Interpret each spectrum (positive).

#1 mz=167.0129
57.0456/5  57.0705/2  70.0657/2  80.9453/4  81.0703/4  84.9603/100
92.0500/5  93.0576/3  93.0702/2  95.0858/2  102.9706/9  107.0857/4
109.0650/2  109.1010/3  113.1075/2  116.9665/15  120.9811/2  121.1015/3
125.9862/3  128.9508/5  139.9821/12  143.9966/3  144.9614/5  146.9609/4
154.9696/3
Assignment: Likely inorganic or metal-containing ion. A better scan would help confirm this. (p = 0.78). Elutes at 5.3 min.

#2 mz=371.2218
74.0970/15  79.0548/26(C6H7+)  91.0548/4(C7H7+)  93.0336/4(C6H5O+)  93.0703/65(C7H9+)  94.0736/5
100.1124/8  105.0700/3  107.0494/5(C7H7O+)  107.0855/3  121.1013/29  122.1047/3
131.0857/9(C10H11+)  149.0961/100(C10H13O+)  150.0993/13  218.9797/5  371.2214/12(C23H31O4+ (precursor))
Assignment: Ion formula probably C23H31O4+. This ion alone may not settle the call. (p = 0.78). Elutes at 5.3 min.

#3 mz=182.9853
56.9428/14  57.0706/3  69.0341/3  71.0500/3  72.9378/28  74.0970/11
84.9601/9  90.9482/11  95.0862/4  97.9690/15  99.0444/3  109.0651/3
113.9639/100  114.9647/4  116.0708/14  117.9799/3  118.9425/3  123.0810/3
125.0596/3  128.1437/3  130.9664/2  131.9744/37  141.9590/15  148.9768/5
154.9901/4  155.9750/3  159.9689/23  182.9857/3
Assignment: Likely inorganic or metal-containing ion. (p = 0.80). Elutes at 5.3 min.

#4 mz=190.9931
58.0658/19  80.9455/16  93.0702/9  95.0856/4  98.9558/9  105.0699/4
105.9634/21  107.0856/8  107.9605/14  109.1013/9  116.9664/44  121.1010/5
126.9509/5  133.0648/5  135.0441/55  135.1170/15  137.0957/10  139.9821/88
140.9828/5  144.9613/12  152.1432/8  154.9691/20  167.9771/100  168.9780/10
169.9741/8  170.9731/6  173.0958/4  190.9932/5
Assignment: Likely inorganic or metal-containing ion. (p = 0.80). Elutes at 5.3 min.

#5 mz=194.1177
58.0658/33(C3H8N+ loss of C8H8O2)  60.0450/11(C2H6NO+ loss of C9H10O)  71.0497/3  72.0815/3  81.0701/9(C6H9+ loss of C5H7NO2)  89.0600/9
93.0702/21(C7H9+ loss of C4H7NO2)  95.0858/7(C7H11+ loss of C4H5NO2)  97.0649/3  107.0490/5(C7H7O+ loss of C4H9NO)  107.0857/15(C8H11+ loss of C3H5NO2)  109.1015/6(C8H13+ loss of C3H3NO2)
109.9587/11  123.0806/3  125.9644/3  131.9508/7  135.0442/98(C8H7O2+ loss of C3H9N)  135.1169/18(C10H15+ loss of CHNO2)
136.0474/8  140.9515/3  141.9701/8  142.9807/6  149.9608/5  152.1431/20
165.0547/6  170.9732/7  172.9778/3  194.1175/100(C11H16NO2+ (precursor))
Assignment: Likely formula C11H15NO2 ([M+H]+, ion C11H16NO2+). (p = 0.83). Elutes at 5.3 min.

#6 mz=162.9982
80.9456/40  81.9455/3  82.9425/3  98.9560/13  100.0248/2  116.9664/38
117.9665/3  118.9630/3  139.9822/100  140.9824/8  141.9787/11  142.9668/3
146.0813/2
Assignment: Likely inorganic or metal-containing ion. (p = 0.80). Elutes at 5.3 min.

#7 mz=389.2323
54.0663/3  57.0707/7(C4H9+)  74.0970/30  79.0547/17(C6H7+)  80.9897/4  81.0704/11(C6H9+)
93.0702/33(C7H9+)  107.0856/5(C8H11+)  121.1014/29  122.1041/4  147.0805/4  149.0229/14(C8H5O3+)
149.0962/100(C10H13O+)  150.0995/13  171.0809/5(C12H11O+)  187.1113/4(C13H15O+)  189.1269/7(C13H17O+)  223.1322/14
227.1431/5(C16H19O+ loss of C7H14O4)  247.1317/7  269.1896/9(C19H25O+ loss of C4H8O4)  270.1896/6  347.2211/59  348.2240/15
371.2214/13(C23H31O4+ loss of H2O)  389.2366/5(C23H33O5+ (precursor))
Assignment: Ion formula probably C23H33O5+. (p = 0.84). Elutes at 5.3 min.

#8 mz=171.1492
55.0550/13(C4H7+ loss of C5H12N2O)  57.0342/61(C3H5O+ loss of C6H14N2)  72.0450/93(C3H6NO+ loss of C6H13N)  83.0860/29(C6H11+ loss of C3H8N2O)  86.0602/5(C4H8NO+ loss of C5H11N)  88.9530/6
89.0714/100(C3H9N2O+ loss of C6H10)  89.9399/5  90.9037/16  97.0077/6  100.1120/7(C6H14N+ loss of C3H5NO)  111.0442/5
118.0650/6  122.0194/13  130.9664/6  131.0858/18  131.9299/22  132.0040/5
132.0653/7  132.0808/25  145.0884/8  146.0813/32  148.0182/6  148.9774/15
149.9405/32  150.0141/24  159.1041/7  171.1492/85(C9H19N2O+ (precursor))
Assignment: Likely formula C9H18N2O ([M+H]+, ion C9H19N2O+). (p = 0.81). Elutes at 5.3 min.

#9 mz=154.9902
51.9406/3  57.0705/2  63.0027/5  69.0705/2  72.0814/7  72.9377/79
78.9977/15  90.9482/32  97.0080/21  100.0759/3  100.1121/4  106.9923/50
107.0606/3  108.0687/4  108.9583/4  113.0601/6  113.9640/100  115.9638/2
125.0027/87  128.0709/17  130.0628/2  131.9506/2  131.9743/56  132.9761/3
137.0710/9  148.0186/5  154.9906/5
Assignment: Likely iron adduct ion: FeC4H7N2O+. (p = 0.90). Elutes at 5.4 min.

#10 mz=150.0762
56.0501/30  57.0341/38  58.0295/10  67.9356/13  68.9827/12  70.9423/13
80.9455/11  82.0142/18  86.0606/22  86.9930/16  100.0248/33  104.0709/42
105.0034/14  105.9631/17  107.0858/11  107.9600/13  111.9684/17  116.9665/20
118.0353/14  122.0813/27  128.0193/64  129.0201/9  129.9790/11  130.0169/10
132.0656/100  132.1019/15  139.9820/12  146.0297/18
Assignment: Likely formula C5H11NO4 ([M+H]+, ion C5H12NO4+). Much of the strong signal is not assigned to this ion. Elutes at 5.4 min.

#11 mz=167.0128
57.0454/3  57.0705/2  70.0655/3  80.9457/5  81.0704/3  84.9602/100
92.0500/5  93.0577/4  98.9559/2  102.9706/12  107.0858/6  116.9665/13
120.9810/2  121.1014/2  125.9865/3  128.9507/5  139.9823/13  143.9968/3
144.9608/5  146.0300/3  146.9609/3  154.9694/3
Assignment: Likely inorganic or metal-containing ion. A better scan would help confirm this. (p = 0.78). Elutes at 5.4 min.

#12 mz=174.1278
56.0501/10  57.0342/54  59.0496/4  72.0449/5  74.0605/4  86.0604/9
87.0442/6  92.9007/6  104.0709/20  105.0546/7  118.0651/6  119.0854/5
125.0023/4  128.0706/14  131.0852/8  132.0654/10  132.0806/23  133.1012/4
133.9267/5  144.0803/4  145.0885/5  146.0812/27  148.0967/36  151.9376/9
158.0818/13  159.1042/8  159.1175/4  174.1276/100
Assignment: Ion formula probably C12H16N+. Much of the strong signal is not assigned to this ion. Elutes at 5.4 min.

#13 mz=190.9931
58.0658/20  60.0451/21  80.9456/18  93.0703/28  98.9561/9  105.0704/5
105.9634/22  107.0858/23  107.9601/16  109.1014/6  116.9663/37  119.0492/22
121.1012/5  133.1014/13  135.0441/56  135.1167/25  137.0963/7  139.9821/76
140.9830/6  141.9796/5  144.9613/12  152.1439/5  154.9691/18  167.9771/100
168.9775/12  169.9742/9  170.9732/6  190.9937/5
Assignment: Likely inorganic or metal-containing ion. (p = 0.80). Elutes at 5.4 min.

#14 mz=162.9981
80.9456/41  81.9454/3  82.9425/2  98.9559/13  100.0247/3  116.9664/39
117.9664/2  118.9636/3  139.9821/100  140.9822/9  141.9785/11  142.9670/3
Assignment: Likely inorganic or metal-containing ion. (p = 0.80). Elutes at 5.4 min.

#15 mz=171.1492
55.0550/11(C4H7+ loss of C5H12N2O)  56.0503/5(C3H6N+ loss of C6H13NO)  57.0342/52(C3H5O+ loss of C6H14N2)  57.0705/5(C4H9+ loss of C5H10N2O)  72.0450/88(C3H6NO+ loss of C6H13N)  83.0861/23(C6H11+ loss of C3H8N2O)
86.0604/4(C4H8NO+ loss of C5H11N)  89.0714/100(C3H9N2O+ loss of C6H10)  89.9402/5  90.9038/13  99.0032/5  100.1123/4(C6H14N+ loss of C3H5NO)
105.0548/7  118.0653/7  122.0191/13  131.0855/12  131.9298/19  132.0033/4
132.0656/7  132.0806/25  146.0814/29  148.0181/5  148.9775/15  149.9406/29
150.0141/25  159.1039/6  167.9499/5  171.1492/76(C9H19N2O+ (precursor))
Assignment: Likely formula C9H18N2O ([M+H]+, ion C9H19N2O+). (p = 0.71). Elutes at 5.4 min.

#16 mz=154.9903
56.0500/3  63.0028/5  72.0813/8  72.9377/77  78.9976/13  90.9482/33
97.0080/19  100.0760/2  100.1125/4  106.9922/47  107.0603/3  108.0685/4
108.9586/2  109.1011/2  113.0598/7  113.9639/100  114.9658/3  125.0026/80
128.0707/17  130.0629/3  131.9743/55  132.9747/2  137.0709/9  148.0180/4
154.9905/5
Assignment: Likely iron adduct ion: FeC4H7N2O+. (p = 0.90). Elutes at 5.4 min.

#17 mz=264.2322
55.0550/1(C4H7+)  57.0706/1(C4H9+)  60.0450/7(C2H6NO+)  66.0563/1  67.0548/2(C5H7+ loss of C12H23NO)  69.0704/2(C5H9+ loss of C12H21NO)
74.0969/1(C4H12N+ loss of C13H18O)  79.0546/1(C6H7+ loss of C11H23NO)  81.0704/5(C6H9+ loss of C11H21NO)  83.0859/1(C6H11+ loss of C11H19NO)  93.0700/2(C7H9+ loss of C10H21NO)  95.0860/7(C7H11+ loss of C10H19NO)
96.0893/1  97.1014/2(C7H13+ loss of C10H17NO)  107.0857/3(C8H11+ loss of C9H19NO)  109.1015/11(C8H13+ loss of C9H17NO)  121.1014/4  123.1169/5(C9H15+ loss of C8H15NO)
135.1168/6(C10H15+ loss of C7H15NO)  137.1322/1(C10H17+ loss of C7H13NO)  149.1323/11(C11H17+ loss of C6H13NO)  163.1481/2(C12H19+ loss of C5H11NO)  205.1942/5  206.1988/1
219.0816/1  222.2218/1(C15H28N+ loss of C2H2O)  225.1276/1  264.2320/100(C17H30NO+ (precursor))
Assignment: Likely formula C17H29NO ([M+H]+, ion C17H30NO+). (p = 0.88). Elutes at 5.5 min.

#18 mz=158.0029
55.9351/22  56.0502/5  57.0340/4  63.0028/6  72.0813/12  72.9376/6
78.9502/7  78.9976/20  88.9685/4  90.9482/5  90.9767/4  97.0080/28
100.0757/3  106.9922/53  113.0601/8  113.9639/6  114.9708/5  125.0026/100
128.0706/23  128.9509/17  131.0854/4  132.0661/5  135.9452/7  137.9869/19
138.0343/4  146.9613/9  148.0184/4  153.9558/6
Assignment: Unknown. Elutes at 5.5 min.

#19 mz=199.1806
55.0548/4  55.9350/3  57.0341/7(C3H5O+ loss of C8H18N2)  57.0706/14(C4H9+ loss of C7H14N2O)  58.0658/2  62.0607/12(C2H8NO+ loss of C9H15N)
69.0706/4  71.0861/5(C5H11+ loss of C6H12N2O)  72.0449/7(C3H6NO+ loss of C8H17N)  74.0970/100(C4H12N+ loss of C7H11NO)  75.1003/4  83.0858/6(C6H11+ loss of C5H12N2O)
85.1014/4(C6H13+ loss of C5H10N2O)  100.0761/29(C5H10NO+ loss of C6H13N)  106.9921/5  125.0023/6  128.9509/8  131.9749/3
135.9454/3  146.9615/6  155.9748/2  158.0035/3  172.0970/3  176.0139/3
184.2059/8  194.9438/6  196.9402/2  199.1807/22(C11H23N2O+ (precursor))
Assignment: Likely formula C11H22N2O ([M+H]+, ion C11H23N2O+). Likely class: Organic carbonic acids and derivatives. (p = 0.89). Elutes at 5.5 min.
Possible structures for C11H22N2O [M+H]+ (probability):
- 3-cyclohexyl-1,1-diethylurea, CCN(CC)C(=O)NC1CCCCC1: 20%
- none of these: 80%

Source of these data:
Source given for the study: environmental samples
Instrument: Q Exactive HF
Study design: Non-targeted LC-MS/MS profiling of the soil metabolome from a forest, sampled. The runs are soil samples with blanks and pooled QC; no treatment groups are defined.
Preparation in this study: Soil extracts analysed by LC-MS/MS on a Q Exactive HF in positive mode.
Material: forest soil
Setting: forest
Method: positive mode LC-MS/MS, Q Exactive HF
Dataset: Tuebingen Forest Soil Meta-Metabolome
Keywords: Soil, Meta-Metabolome
Repository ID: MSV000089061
